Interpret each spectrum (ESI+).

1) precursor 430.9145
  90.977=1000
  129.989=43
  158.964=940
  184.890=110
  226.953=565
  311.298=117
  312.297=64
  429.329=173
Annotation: Probably not a sample metabolite as such: salt cluster ion, C6H6O12Na7+. tR 10.0 min.

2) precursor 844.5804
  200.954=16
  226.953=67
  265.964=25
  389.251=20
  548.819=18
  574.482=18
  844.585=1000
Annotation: Ion formula probably C47H84NNaO8P+. A better scan would help confirm this. tR 10.1 min.

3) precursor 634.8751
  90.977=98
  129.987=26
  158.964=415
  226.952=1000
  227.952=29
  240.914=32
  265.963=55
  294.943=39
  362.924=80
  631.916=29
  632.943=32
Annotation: Reads as inorganic or metal-containing ion. tR 10.1 min.

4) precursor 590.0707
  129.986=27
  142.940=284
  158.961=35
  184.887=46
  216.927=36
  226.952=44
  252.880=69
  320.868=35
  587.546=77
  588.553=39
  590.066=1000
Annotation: Reads as inorganic or metal-containing ion. tR 10.2 min.

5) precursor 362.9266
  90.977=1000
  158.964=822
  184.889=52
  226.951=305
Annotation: Reads as inorganic or metal-containing ion. tR 10.3 min.

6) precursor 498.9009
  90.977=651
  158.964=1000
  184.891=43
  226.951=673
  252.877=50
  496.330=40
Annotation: Probably not a sample metabolite as such: salt cluster ion, C7H3O10F6Na6+. tR 10.3 min.

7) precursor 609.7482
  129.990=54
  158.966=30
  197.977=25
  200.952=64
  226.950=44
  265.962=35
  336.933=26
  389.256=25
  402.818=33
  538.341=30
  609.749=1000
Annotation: Reads as inorganic or metal-containing ion. tR 10.4 min.

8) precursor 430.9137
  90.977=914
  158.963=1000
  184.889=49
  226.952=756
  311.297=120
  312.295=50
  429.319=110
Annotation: Probably not a sample metabolite as such: salt cluster ion, C6H6O12Na7+. tR 10.5 min.

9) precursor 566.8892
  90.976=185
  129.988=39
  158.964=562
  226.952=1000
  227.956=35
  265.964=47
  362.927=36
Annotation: Reads as inorganic or metal-containing ion. tR 10.6 min.

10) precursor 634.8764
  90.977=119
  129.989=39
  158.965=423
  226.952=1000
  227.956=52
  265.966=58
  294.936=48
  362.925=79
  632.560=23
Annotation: Reads as inorganic or metal-containing ion. tR 10.6 min.

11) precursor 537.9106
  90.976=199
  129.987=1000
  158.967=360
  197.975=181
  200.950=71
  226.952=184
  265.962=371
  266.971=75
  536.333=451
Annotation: Reads as inorganic or metal-containing ion. tR 10.7 min.

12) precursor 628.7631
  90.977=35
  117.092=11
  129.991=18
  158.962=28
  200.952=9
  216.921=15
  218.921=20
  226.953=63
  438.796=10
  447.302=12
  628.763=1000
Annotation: Reads as inorganic or metal-containing ion. tR 10.7 min.

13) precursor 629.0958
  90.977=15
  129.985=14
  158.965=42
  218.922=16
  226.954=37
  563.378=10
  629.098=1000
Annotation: Reads as inorganic or metal-containing ion. tR 10.7 min.

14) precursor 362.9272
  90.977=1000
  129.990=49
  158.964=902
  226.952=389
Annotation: Reads as inorganic or metal-containing ion. tR 10.8 min.

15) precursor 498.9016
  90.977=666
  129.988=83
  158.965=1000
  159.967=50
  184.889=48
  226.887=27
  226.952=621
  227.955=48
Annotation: Probably not a sample metabolite as such: salt cluster ion, C7H3O10F6Na6+. tR 10.8 min.

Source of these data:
Species: Mus musculus
MS platform: impact
Preparation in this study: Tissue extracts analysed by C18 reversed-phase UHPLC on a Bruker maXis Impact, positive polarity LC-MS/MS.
Treatment: GBS colonization
Material: vagina
Method: C18 RP-UHPLC positive maXis Impact
Keywords: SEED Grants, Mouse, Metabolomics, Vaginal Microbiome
